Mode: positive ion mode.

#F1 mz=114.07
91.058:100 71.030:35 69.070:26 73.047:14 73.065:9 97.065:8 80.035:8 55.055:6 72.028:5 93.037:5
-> Fragments with one fitting formula: 73.065 C4H9O+, 69.070 C5H9+, 55.055 C4H7+. Retention 9.7 min.

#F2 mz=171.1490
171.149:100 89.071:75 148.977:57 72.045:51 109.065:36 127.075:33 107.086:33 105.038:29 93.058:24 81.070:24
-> Fragments with one fitting formula: 89.071 C3H9N2O+, 81.070 C6H9+, 72.045 C3H6NO+. Retention 10.1 min.

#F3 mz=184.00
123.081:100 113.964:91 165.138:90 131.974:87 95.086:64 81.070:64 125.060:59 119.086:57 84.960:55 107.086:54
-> No annotation. Retention 9.8 min.

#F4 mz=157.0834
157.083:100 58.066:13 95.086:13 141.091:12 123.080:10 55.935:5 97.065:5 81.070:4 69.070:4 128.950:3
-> Not annotated. Retention 10.1 min.

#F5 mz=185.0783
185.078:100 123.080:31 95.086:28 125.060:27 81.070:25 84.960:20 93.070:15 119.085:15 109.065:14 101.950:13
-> No annotation. Retention 9.7 min.

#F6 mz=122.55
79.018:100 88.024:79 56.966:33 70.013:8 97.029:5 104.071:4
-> Unassigned. Retention 9.9 min.

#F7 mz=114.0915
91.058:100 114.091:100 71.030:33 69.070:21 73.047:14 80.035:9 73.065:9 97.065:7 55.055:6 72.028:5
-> Fragments with one fitting formula: 97.065 C6H9O+, 73.065 C4H9O+, 69.070 C5H9+, 55.055 C4H7+. Retention 9.8 min.

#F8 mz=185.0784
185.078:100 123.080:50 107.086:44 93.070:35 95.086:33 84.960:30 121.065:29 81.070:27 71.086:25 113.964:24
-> Fragments with one fitting formula: 71.086 C5H11+. Retention 9.9 min.

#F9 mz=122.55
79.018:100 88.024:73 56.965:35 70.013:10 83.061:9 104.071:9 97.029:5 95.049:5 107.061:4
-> Unknown. Retention 9.7 min.

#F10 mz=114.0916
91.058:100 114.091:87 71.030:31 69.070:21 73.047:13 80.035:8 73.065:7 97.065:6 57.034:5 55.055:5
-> Fragments with one fitting formula: 97.065 C6H9O+, 73.065 C4H9O+, 69.070 C5H9+. Retention 10.0 min.

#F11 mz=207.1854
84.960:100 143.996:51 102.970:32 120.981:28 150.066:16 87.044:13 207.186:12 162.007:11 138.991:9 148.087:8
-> Unknown. Retention 10.0 min.

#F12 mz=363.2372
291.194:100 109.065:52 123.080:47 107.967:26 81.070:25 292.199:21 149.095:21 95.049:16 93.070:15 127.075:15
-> Fragments with one fitting formula: 109.065 C7H9O+, 95.049 C6H7O+, 93.070 C7H9+, 81.070 C6H9+. Retention 10.1 min.

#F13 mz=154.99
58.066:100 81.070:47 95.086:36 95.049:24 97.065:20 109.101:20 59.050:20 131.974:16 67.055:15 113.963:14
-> Unknown. Retention 9.8 min.

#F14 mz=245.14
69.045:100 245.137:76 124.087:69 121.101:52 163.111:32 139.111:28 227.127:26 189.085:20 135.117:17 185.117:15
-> Fragments with one fitting formula: 135.117 C10H15+, 124.087 C6H10N3+, 121.101 C9H13+, 69.045 C3H5N2+. Retention 10.1 min.

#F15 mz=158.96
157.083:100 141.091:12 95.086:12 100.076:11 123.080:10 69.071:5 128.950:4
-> No annotation. Retention 10.1 min.

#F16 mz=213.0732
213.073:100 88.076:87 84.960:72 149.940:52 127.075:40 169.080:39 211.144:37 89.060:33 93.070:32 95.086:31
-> Fragments with one fitting formula: 127.075 C7H11O2+, 89.060 C4H9O2+. Retention 9.9 min.

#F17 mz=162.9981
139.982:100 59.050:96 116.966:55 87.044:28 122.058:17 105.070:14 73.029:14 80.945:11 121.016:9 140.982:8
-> No confident match or formula. Retention 10.0 min.

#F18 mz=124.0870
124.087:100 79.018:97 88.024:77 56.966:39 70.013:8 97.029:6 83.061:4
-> Unknown. Retention 9.8 min.

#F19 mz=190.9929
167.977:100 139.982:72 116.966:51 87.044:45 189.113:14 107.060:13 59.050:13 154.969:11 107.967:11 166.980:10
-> Reads as inorganic or metal-containing ion. Retention 9.9 min.

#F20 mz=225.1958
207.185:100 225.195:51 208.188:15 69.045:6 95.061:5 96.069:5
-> Fragments with one fitting formula: 95.061 C5H7N2+, 69.045 C3H5N2+. Retention 9.9 min.

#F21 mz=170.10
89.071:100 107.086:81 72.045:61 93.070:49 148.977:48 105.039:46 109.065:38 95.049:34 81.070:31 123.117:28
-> Fragments with one fitting formula: 123.117 C9H15+, 107.086 C8H11+, 93.070 C7H9+, 89.071 C3H9N2O+, 81.070 C6H9+. Retention 9.8 min.

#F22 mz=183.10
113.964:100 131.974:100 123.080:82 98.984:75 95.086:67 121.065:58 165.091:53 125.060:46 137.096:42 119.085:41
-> Fragments with one fitting formula: 121.065 C8H9O+, 119.085 C9H11+, 95.086 C7H11+. Retention 10.0 min.

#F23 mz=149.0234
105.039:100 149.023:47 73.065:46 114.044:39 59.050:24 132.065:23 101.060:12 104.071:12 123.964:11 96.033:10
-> No confident match or formula. Retention 10.0 min.

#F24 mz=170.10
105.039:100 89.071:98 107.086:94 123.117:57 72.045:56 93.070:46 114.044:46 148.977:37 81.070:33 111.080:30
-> Fragments with one fitting formula: 123.117 C9H15+, 107.086 C8H11+, 93.070 C7H9+, 89.071 C3H9N2O+, 81.070 C6H9+. Retention 10.0 min.

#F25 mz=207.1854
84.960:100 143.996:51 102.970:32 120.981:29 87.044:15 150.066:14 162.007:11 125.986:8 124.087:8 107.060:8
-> Fragments with one fitting formula: 107.060 C6H7N2+. Retention 9.8 min.

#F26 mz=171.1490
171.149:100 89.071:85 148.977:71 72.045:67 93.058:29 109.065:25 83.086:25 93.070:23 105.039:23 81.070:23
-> Fragments with one fitting formula: 89.071 C3H9N2O+, 83.086 C6H11+, 81.070 C6H9+, 72.045 C3H6NO+. Retention 9.7 min.

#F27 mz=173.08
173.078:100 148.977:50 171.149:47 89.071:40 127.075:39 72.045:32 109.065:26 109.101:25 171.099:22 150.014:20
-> Fragments with one fitting formula: 109.065 C7H9O+. Retention 9.9 min.

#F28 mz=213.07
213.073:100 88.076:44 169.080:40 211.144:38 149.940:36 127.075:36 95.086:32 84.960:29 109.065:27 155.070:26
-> Fragments with one fitting formula: 109.065 C7H9O+, 95.086 C7H11+, 88.076 C4H10NO+. Retention 10.1 min.

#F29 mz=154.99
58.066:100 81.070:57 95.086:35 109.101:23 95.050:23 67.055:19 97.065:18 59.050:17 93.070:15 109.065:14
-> No confident match or formula. Retention 10.0 min.

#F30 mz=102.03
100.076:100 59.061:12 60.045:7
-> Not annotated. Retention 10.1 min.

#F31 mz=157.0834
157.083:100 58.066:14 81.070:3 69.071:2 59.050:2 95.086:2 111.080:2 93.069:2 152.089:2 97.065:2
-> Fragments with one fitting formula: 59.050 C3H7O+. Retention 9.8 min.

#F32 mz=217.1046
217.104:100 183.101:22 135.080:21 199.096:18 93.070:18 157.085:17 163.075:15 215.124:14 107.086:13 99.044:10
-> Fragments with one fitting formula: 107.086 C8H11+, 93.070 C7H9+. Retention 9.8 min.

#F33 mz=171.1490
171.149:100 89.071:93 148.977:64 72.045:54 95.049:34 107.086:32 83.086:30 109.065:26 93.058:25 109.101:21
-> Fragments with one fitting formula: 109.101 C8H13+, 89.071 C3H9N2O+, 83.086 C6H11+, 72.045 C3H6NO+. Retention 9.9 min.

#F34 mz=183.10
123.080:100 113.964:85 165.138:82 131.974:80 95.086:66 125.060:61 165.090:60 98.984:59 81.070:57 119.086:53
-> Fragments with one fitting formula: 123.080 C8H11O+, 119.086 C9H11+, 95.086 C7H11+. Retention 9.8 min.

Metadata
Organism or sample type: Streptomyces griseoflavus
MS platform: Q Exactive
Preparation in this study: LC-purified hormaomycin analysed on a Q Exactive mass spectrometer.
Sample metadata: method: Q Exactive; strain: W384; run type: standard; material: hormaomycin (LC purified)
Title: hormaomycin (Streptomyces griseoflavus W384)
Accession: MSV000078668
